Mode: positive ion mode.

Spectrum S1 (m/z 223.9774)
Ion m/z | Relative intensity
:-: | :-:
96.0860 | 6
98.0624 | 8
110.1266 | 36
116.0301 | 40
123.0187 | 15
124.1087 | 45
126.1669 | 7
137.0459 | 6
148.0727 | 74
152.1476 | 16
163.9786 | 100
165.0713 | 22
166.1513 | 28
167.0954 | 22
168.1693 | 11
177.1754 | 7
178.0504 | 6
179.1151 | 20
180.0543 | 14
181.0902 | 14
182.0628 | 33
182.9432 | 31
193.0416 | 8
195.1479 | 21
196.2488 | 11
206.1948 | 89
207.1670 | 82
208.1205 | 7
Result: Unknown. Retention time: 88.4 min.

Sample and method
Sample origin: Homo sapiens
MS platform: LTQ Orbitrap Velos
Treatment: MERS-CoV delta16 mutant infection
Material: Calu-3 2B4 cells
Method: lipidomics, positive mode
Time: 7 hours
Data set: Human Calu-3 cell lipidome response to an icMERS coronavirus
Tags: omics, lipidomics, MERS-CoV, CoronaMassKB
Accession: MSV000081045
